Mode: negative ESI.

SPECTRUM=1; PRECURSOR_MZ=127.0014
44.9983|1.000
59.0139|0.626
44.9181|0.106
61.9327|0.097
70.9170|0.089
Likely salt cluster ion: C3H4O4Na-. (p = 0.96). Retention time: 11.4 min. CE 77.

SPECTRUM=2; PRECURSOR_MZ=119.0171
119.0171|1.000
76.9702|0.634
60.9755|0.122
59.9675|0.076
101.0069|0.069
Ion formula probably C4H7O2S-. Class: Sulfonyls. (p = 0.51). Retention time: 11.4 min. CE 77.
Peaks: m/z 60.9755 CHOS- (C3H6O lost); m/z 76.9702 CHO2S- (C3H6 lost); m/z 101.0069 C4H5OS- (H2O lost); m/z 119.0171 C4H7O2S- precursor

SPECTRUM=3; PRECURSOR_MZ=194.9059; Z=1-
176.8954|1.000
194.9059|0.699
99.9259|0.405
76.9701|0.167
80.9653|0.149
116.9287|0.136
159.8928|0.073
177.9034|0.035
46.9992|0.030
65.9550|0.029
Likely inorganic or metal-containing ion. (p = 0.80). Retention time: 11.4 min. CE 77.

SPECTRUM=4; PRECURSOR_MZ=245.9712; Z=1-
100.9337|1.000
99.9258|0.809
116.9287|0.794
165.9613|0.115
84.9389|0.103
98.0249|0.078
Likely inorganic or metal-containing ion. (p = 0.80). Retention time: 11.4 min. CE 77.

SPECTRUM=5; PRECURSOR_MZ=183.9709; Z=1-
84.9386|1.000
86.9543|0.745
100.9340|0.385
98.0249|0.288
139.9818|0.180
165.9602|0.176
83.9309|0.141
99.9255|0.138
Likely inorganic or metal-containing ion. (p = 0.80). Retention time: 11.4 min. CE 77.

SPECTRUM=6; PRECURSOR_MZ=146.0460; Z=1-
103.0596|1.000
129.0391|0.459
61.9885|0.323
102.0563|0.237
Composition C5H8NO4-; not identified further. Some main peaks are unassigned, so the spectrum may be mixed. Retention time: 11.4 min. CE 77.

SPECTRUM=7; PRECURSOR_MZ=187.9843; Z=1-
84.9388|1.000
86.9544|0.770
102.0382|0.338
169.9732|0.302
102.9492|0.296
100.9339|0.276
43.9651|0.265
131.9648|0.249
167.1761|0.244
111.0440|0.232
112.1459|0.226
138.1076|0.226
Likely inorganic or metal-containing ion. (p = 0.80). Retention time: 11.4 min. CE 77.

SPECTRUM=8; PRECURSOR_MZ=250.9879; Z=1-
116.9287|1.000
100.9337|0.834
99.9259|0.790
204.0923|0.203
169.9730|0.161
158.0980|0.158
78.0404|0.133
Likely inorganic or metal-containing ion. (p = 0.80). Retention time: 11.4 min. CE 77.

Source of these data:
Source: Escherichia coli
Mass spectrometer: Thermo Orbitrap Exploris 240
Sample metadata: material: bacterial cell pellet; time: 2 h; strain: clinical isolate; dose: 4x MIC
Dataset: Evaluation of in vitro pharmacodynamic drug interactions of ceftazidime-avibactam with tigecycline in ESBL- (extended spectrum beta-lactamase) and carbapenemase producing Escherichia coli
